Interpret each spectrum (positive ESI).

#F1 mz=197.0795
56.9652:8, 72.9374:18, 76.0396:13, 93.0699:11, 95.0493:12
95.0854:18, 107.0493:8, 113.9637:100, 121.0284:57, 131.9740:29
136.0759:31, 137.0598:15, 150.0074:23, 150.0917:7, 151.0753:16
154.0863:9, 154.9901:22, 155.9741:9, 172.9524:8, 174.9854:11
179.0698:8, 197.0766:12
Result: Mass differences fit CH2O2 to 151.0753. By mass alone: 137.0598 C8H9O2+, 136.0759 C8H10NO+, 107.0493 C7H7O+, 95.0854 C7H11+, 95.0493 C6H7O+, 93.0699 C7H9+, 76.0396 C2H6NO2+. Formula: undetermined. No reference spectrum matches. RT = 53 s

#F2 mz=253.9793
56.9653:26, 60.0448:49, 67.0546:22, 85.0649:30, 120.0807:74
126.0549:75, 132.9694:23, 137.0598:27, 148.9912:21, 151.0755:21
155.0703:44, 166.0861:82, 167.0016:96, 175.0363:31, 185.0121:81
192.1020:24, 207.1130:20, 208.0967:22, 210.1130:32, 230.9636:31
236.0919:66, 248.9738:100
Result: Formula: undetermined. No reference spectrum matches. RT = 50 s

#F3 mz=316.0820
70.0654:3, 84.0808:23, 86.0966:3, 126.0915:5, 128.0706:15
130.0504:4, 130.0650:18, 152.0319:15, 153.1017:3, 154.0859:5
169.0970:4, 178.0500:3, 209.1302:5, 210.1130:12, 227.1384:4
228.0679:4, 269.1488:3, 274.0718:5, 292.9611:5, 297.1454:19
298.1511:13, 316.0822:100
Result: Tentative composition C11H19NNaO6S+. Another ion of the same compound would help confirm this. Confidence 0.57. RT = 48 s.
Fragment ions: 316.0822: precursor | 274.0718: C9H17NNaO5S+ (C2H2O lost) | 210.1130: C11H16NO3+ (H3NaO3S lost) | 178.0500: C9H8NO3+ (C2H11NaO3S lost) | 154.0859: C8H12NO2+ (C3H7NaO4S lost) | 152.0319: C5H7NNaO3+ (C6H12O3S lost) | 130.0650: C9H8N+ (C2H11NaO6S lost) | 130.0504: C5H8NO3+ (C6H11NaO3S lost) | 128.0706: C6H10NO2+ (C5H9NaO4S lost) | 126.0915: C7H12NO+ (C4H7NaO5S lost) | 86.0966: C5H12N+ | 84.0808: C5H10N+ | 70.0654: C4H8N+

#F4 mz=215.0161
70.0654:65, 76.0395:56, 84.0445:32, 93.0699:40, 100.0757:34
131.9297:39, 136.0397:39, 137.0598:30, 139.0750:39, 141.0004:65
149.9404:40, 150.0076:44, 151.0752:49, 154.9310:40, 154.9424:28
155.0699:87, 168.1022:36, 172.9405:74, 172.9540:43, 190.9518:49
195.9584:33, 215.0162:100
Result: Reads as inorganic or metal-containing ion. A better scan would help confirm this. Confidence 0.78. RT = 52 s

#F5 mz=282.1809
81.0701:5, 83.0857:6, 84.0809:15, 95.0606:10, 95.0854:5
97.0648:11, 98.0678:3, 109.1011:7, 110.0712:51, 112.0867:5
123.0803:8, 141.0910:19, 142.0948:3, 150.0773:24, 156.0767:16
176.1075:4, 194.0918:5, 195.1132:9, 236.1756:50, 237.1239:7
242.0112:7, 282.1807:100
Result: Likely 3-(1H-imidazol-5-yl)-2-(octanoylamino)propanoic acid, CCCCCCCC(=O)NC(Cc1cnc[nH]1)C(=O)O or a close isomer (C14H23N3O3, [M+H]+). Likely class: Carboxylic acids and derivatives. Confidence 0.83. RT = 45 s.
Fragment ions: 282.1807: precursor | 237.1239: C12H17N2O3+ (C2H7N lost) | 236.1756: C13H22N3O+ (CH2O2 lost) | 195.1132: C10H15N2O2+ (C4H9NO lost) | 194.0918: C9H12N3O2+ (C5H12O lost) | 176.1075: C11H14NO+ (C3H10N2O2 lost) | 156.0767: C6H10N3O2+ (C8H14O lost) | 141.0910: C8H13O2+ (C6H11N3O lost) | 123.0803: C8H11O+ (C6H13N3O2 lost) | 112.0867: C5H10N3+ (C9H14O3 lost) | 110.0712: C5H8N3+ (C9H16O3 lost) | 109.1011: C8H13+ (C6H11N3O3 lost) | 97.0648: C6H9O+ (C8H15N3O2 lost) | 95.0854: C7H11+ (C7H13N3O3 lost) | 95.0606: C5H7N2+ (C9H17NO3 lost) | 84.0809: C5H10N+ (C9H14N2O3 lost) | 83.0857: C6H11+ (C8H13N3O3 lost) | 81.0701: C6H9+
Ranked candidates for C14H23N3O3 [M+H]+: 3-(1H-imidazol-5-yl)-2-(octanoylamino)propanoic acid, CCCCCCCC(=O)NC(Cc1cnc[nH]1)C(=O)O, p=0.21 | not listed, p=0.79

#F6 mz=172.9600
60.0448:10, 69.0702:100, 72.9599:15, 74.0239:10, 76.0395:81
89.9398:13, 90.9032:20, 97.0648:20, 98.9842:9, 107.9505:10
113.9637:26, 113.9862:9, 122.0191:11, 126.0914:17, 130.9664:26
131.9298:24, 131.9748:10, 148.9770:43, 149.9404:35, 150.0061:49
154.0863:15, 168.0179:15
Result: Reads as inorganic or metal-containing ion. A better scan would help confirm this. Confidence 0.78. RT = 54 s

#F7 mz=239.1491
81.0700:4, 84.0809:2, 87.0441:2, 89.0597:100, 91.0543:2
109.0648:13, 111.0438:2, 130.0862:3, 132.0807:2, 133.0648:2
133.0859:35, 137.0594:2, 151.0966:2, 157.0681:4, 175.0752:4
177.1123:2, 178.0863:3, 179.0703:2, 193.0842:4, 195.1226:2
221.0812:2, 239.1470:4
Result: Likely formula C10H22O6 ([M+H]+, ion C10H23O6+). Confidence 0.88. RT = 50 s.
Fragment ions: 239.1470: precursor | 133.0859: C6H13O3+ (C4H10O3 lost) | 109.0648: C7H9O+ (C3H14O5 lost) | 89.0597: C4H9O2+ (C6H14O4 lost) | 81.0700: C6H9+ (C4H14O6 lost)
Ranked candidates for C10H22O6 [M+H]+: pentaethylene glycol, OCCOCCOCCOCCOCCO, p=0.44 | not listed, p=0.56

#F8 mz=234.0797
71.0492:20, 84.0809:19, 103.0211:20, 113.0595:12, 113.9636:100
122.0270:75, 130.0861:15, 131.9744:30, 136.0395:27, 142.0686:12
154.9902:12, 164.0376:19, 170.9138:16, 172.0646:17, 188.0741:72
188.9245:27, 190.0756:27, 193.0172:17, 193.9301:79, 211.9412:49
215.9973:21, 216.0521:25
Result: Tentative composition C9H16NO4S+. Likely class: Carboxylic acids and derivatives. Confidence 0.70. RT = 56 s.
Fragment ions: 188.0741: C8H14NO2S+ (CH2O2 lost) | 164.0376: C5H10NO3S+ (C4H6O lost) | 142.0686: C7H12NS+ (C2H4O4 lost) | 136.0395: C7H6NO2+ (C2H10O2S lost) | 131.9744: C3H2NO3S+ (C6H14O lost) | 130.0861: C6H12NO2+ (C3H4O2S lost) | 122.0270: C3H8NO2S+ (C6H8O2 lost) | 113.9636: C3NO2S+ (C6H16O2 lost) | 113.0595: C6H9O2+ (C3H7NO2S lost) | 103.0211: C4H7OS+ (C5H9NO3 lost) | 84.0809: C5H10N+ (C4H6O4S lost) | 71.0492: C4H7O+ (C5H9NO3S lost)

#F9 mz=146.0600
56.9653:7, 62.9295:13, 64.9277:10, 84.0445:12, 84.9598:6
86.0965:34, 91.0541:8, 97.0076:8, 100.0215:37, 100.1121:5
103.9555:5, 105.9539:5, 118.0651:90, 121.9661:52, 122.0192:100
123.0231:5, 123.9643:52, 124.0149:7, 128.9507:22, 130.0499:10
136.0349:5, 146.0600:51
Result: Composition C9H8NO+; not identified further. A better scan would help confirm this. Some main peaks are unassigned, so the spectrum may be mixed. RT = 51 s

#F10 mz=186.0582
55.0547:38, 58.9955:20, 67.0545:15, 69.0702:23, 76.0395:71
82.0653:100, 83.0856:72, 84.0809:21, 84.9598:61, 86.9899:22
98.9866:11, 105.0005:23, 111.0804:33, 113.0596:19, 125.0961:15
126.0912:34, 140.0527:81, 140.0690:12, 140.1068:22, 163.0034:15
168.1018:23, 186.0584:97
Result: Tentative composition C8H12NO2S+. Likely class: Carboxylic acids and derivatives. Confidence 0.70. RT = 43 s.
Fragment ions: 186.0584: precursor | 140.0527: C7H10NS+ (CH2O2 lost) | 126.0912: C7H12NO+ (COS lost) | 113.0596: C6H9O2+ (C2H3NS lost) | 111.0804: C7H11O+ (CHNOS lost) | 105.0005: C3H5O2S+ (C5H7N lost) | 86.9899: C3H3OS+ (C5H9NO lost) | 84.0809: C5H10N+ (C3H2O2S lost) | 83.0856: C6H11+ (C2HNO2S lost) | 82.0653: C5H8N+ (C3H4O2S lost) | 76.0395: C2H6NO2+ (C6H6S lost) | 69.0702: C5H9+ (C3H3NO2S lost) | 67.0545: C5H7+ (C3H5NO2S lost) | 58.9955: C2H3S+ (C6H9NO2 lost) | 55.0547: C4H7+ (C4H5NO2S lost)

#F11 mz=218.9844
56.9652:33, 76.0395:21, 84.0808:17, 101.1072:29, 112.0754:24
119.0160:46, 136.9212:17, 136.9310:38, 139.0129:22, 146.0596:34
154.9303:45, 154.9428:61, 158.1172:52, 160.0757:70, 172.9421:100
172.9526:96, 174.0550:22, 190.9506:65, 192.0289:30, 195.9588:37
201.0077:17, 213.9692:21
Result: Reads as inorganic or metal-containing ion. A better scan would help confirm this. Confidence 0.78. RT = 57 s

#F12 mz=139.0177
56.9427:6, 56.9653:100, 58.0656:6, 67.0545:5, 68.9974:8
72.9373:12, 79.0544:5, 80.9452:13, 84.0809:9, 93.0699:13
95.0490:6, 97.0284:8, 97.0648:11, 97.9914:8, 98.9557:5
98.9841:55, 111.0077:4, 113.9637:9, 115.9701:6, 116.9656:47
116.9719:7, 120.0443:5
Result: Reads as inorganic or metal-containing ion. A better scan would help confirm this. Confidence 0.78. RT = 48 s

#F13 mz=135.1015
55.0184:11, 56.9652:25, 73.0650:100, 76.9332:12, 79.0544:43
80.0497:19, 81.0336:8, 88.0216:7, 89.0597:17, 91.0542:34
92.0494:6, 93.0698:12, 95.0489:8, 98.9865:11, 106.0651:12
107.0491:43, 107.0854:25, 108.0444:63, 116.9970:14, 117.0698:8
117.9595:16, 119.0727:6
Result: Likely formula C6H14O3 ([M+H]+, ion C6H15O3+). RT = 47 s

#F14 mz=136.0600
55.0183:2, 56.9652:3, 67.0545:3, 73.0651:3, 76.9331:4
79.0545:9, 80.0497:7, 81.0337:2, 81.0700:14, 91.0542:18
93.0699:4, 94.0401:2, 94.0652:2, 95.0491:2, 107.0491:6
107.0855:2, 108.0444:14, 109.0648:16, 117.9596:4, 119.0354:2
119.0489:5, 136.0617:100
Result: By mass alone: 119.0354 C5H3N4+, 94.0401 C4H4N3+, 73.0651 C4H9O+, 67.0545 C5H7+. Formula: undetermined. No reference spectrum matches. RT = 55 s

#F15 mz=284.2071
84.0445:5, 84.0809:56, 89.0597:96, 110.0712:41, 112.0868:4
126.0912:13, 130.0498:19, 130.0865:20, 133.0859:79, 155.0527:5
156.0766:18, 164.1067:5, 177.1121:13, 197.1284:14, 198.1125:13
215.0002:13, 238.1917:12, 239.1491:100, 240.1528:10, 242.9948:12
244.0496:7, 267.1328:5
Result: Composition C12H30NO6+; not identified further. Likely class: Organooxygen compounds. A better scan would help confirm this. Confidence 0.95. RT = 51 s.
Fragment ions: 239.1491: C10H23O6+ (C2H7N lost) | 133.0859: C6H13O3+ (C6H17NO3 lost) | 89.0597: C4H9O2+ (C8H21NO4 lost)

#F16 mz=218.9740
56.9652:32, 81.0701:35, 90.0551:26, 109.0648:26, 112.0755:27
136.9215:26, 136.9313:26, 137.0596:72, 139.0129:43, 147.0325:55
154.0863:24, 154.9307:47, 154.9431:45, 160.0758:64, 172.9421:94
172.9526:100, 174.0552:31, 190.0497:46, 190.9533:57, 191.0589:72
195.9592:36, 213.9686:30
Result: Reads as inorganic or metal-containing ion. A better scan would help confirm this. Confidence 0.76. RT = 50 s

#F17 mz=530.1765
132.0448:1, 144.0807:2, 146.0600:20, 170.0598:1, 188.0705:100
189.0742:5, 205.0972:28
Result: Tentative formulas, best first: C25H28N3O10+, score 0.35. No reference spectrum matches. RT = 53 s

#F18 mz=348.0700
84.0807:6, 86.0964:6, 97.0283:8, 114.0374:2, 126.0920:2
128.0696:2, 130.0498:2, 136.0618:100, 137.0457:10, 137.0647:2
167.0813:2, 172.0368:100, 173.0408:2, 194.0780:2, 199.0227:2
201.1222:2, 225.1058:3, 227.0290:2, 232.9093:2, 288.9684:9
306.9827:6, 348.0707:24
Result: Likely adenosine 5'-monophosphate, Nc1ncnc2c1ncn2C1OC(COP(=O)(O)O)C(O)C1O (C10H14N5O7P, [M+H]+). Confidence 0.75. RT = 44 s.
Fragment ions: 348.0707: precursor | 172.0368: C3H11NO5P+ (C7H4N4O2 lost) | 137.0457: C5H5N4O+ | 136.0618: C5H6N5+ protonated adenine | 97.0283: C5H5O2+ | 86.0964: C5H12N+ | 84.0807: C5H10N+
Ranked candidates for C10H14N5O7P [M+H]+: adenosine 5'-monophosphate, Nc1ncnc2c1ncn2C1OC(COP(=O)(O)O)C(O)C1O, p=0.75 | 2'-Adenylic acid, Nc1ncnc2c1ncn2C1OC(CO)C(O)C1OP(=O)(O)O, p=0.09 | 3'-AMP, Nc1ncnc2c1ncn2C1OC(CO)C(OP(=O)(O)O)C1O, p=0.04 | not listed, p=0.12

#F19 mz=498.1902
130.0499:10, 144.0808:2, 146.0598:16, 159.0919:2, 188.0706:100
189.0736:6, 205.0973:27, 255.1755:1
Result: Tentative formulas, best first: C22H32N3O8S+, score 0.53. Top candidate: [M+H]+ of C22H31N3O8S. Assuming C22H32N3O8S+: fragments: 205.0973 C11H13N2O2+, 188.0706 C11H10NO2+, 146.0598 C9H8NO+, 130.0499 C5H8NO3+. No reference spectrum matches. RT = 54 s

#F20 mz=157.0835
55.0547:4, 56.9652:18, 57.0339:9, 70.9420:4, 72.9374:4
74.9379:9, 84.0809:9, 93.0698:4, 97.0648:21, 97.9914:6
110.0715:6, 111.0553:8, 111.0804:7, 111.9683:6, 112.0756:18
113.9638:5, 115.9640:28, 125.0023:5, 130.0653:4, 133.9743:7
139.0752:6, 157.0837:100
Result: By mass alone: 112.0756 C6H10NO+, 111.0553 C5H7N2O+, 110.0715 C5H8N3+, 84.0809 C5H10N+. Formula: undetermined. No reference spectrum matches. RT = 47 s

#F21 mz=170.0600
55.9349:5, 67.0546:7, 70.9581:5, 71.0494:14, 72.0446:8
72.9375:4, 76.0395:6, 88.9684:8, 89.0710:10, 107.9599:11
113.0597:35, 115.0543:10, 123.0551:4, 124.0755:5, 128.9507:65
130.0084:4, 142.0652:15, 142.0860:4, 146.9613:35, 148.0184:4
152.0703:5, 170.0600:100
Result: Tentative composition C11H8NO+. RT = 54 s

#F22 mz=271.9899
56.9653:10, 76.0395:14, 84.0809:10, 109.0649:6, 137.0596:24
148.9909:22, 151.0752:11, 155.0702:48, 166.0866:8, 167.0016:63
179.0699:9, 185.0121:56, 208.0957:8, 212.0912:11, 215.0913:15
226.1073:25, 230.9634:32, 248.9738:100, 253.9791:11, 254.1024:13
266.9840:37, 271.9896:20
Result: Mass differences fit H2O to 253.9791. Formula: undetermined. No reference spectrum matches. RT = 50 s

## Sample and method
Sample origin: Mus musculus
Acquired on: Q Exactive
Preparation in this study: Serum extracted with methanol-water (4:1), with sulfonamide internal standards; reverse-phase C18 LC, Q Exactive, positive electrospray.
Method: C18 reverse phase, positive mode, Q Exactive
Health: healthy
Treatment: control (no sleep deprivation)
Extract: methanol-water (4:1)
Material: serum
Strain: C57BL/6N
Title: ONR Primary - plasma
